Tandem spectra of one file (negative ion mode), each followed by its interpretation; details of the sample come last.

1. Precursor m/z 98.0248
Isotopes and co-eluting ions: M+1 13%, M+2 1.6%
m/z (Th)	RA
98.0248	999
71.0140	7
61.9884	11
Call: Ion formula C4H4NO2-; adduct and structure open. Retention time: 229 s. Collision energy 77.

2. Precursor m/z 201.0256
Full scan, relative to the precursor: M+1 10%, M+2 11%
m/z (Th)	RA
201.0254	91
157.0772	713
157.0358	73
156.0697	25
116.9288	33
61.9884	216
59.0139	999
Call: Unknown. Retention time: 229 s. Collision energy 77.

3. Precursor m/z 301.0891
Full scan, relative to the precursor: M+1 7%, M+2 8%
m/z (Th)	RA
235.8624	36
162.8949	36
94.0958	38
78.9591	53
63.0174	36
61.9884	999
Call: Formula candidates: C8H17N2O10-, score 0.13. Retention time: 230 s. Collision energy 77.

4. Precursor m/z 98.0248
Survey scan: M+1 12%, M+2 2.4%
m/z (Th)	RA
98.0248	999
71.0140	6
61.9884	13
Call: Ion formula C4H4NO2-; adduct and structure open. Retention time: 233 s. Collision energy 77.

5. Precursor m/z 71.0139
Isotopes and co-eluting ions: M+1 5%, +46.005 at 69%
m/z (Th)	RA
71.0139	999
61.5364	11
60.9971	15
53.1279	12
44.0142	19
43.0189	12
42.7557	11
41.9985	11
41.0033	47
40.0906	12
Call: Ion formula C3H3O2-; adduct and structure open. May be an in-source fragment. Retention time: 233 s. Collision energy 77.

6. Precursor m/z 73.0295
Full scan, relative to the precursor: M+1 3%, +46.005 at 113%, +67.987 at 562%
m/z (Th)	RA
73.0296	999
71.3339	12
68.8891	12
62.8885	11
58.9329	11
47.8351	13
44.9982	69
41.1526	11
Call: Ion formula C3H5O2-; adduct and structure open. Retention time: 233 s. Collision energy 77.

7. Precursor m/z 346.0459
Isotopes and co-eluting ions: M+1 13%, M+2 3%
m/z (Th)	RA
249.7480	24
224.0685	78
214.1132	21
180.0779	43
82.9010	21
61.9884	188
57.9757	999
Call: Formula candidates: C16H10F2N3O2S-, score 0.83. Retention time: 234 s. Collision energy 77.

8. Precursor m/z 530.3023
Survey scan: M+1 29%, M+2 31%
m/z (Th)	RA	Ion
480.3096	211
255.2331	999	C16H31O2-
253.2177	29
242.0800	21
224.0695	87
168.0431	22
152.9959	20
78.9591	217
Call: Probably LPC 16:0, C24H50NO7P, as [M+Cl]-. Retention time: 237 s. Collision energy 77.

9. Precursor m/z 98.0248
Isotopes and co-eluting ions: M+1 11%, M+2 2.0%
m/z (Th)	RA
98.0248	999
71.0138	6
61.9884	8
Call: Ion formula C4H4NO2-; adduct and structure open. Retention time: 237 s. Collision energy 77.

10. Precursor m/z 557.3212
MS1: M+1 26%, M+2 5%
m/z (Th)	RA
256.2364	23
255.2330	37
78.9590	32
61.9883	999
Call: Formula candidates: C24H50N2O10P-, score 0.21. Retention time: 237 s. Collision energy 77.

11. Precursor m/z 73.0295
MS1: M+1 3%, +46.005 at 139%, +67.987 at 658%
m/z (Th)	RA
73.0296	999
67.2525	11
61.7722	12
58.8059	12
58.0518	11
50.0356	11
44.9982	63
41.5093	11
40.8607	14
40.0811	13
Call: Ion formula C3H5O2-; adduct and structure open. May be an in-source fragment. Retention time: 239 s. Collision energy 77.

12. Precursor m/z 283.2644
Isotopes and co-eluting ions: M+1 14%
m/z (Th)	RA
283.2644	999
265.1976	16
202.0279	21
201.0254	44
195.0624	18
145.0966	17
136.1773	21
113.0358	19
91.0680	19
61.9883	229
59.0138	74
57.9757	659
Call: Ion formula C18H35O2-; adduct and structure open. Retention time: 240 s. Collision energy 77.

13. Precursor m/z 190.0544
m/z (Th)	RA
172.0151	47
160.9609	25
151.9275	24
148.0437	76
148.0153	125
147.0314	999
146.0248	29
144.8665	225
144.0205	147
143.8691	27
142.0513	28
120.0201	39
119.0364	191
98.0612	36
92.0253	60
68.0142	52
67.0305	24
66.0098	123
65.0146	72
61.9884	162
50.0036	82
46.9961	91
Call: By mass alone: 68.0142 C3H2NO-. The spectrum may be mixed. Retention time: 241 s. Collision energy 77.

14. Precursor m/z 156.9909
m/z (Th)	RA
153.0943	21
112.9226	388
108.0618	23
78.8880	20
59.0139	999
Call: Mass differences fit H3PO4 to 59.0139. By mass alone: 59.0139 C2H3O2-. The spectrum may be mixed. Retention time: 242 s. Collision energy 77.

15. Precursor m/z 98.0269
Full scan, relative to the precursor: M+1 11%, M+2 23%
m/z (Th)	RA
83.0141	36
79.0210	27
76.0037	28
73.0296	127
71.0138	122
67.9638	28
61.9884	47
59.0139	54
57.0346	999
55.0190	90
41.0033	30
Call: Unknown. Retention time: 243 s. Collision energy 77.

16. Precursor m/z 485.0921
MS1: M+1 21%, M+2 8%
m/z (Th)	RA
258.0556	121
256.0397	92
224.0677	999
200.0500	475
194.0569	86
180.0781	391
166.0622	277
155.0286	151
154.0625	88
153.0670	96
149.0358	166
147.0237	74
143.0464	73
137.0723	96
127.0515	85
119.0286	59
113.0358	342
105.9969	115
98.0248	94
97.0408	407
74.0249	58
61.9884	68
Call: Reads as magnesium adduct ion (MgC17H22N4O9Cl-). Retention time: 243 s. Collision energy 77.

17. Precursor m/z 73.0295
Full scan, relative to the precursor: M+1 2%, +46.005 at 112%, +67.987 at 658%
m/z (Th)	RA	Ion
73.0295	999	C3H5O2- precursor
69.6702	12
44.9982	65	CHO2- (C2H4 lost)
42.3978	10
40.1412	12
Call: Ion formula C3H5O2-; adduct and structure open. This scan alone may not settle the call. Retention time: 244 s. Collision energy 77.
Possible structures for C3H6O2 [M-H]- (probability): 0.26 propionate, CCC(=O)O | 0.74 not listed

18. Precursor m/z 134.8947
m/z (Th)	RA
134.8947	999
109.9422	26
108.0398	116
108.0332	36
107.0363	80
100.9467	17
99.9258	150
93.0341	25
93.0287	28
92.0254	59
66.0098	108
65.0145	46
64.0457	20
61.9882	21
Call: No annotation. The spectrum may be mixed. Retention time: 244 s. Collision energy 77.

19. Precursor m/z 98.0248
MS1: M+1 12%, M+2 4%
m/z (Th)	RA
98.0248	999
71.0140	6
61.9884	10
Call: Ion formula C4H4NO2-; adduct and structure open. Retention time: 246 s. Collision energy 77.

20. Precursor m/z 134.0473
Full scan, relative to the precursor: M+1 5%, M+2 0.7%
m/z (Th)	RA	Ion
134.0473	999	C5H4N5- precursor
107.0364	107	C4H3N4- (HCN lost)
92.0254	30	C4H2N3- (CH2N2 lost)
68.0254	5
65.0145	23	C3HN2- (C2H3N3 lost)
Call: [M-H]- of C5H5N5; probably Adenine, Nc1nc[nH]c2ncnc1-2 or a near isomer. Retention time: 248 s. Collision energy 77.
Possible structures for C5H5N5 [M-H]- (probability): 0.47 Adenine, Nc1nc[nH]c2ncnc1-2 | 0.53 not listed

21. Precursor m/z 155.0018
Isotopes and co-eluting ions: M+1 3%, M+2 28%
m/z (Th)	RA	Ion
94.9808	41	CH3O3S- (C2H4O2 lost)
91.1143	38
76.9702	76	CHO2S- (C2H6O3 lost)
60.9288	38
59.0139	999	C2H3O2- (CH4O3S lost)
41.9986	51
Call: Best ion formula, uncertain: C3H7O5S-. This scan alone may not settle the call. Retention time: 248 s. Collision energy 77.

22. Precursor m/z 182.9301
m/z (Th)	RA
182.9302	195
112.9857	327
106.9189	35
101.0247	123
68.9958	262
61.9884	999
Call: Reads as inorganic or metal-containing ion. The spectrum may be mixed. Retention time: 248 s. Collision energy 77.

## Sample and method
Organism or sample type: Mus musculus
Acquired on: Thermo orbitrap exploris 240
Run details: genotype: MBC knockout; material: differentiated brown adipocytes; time: 2 h; treatment: 13C-labelled BCAA (Leu, Ile, Val) tracer; chromatography: HILIC; ACQUITY UPLC BEH Amide (100 × 2.1mm, 1.7um); Cell
Dataset: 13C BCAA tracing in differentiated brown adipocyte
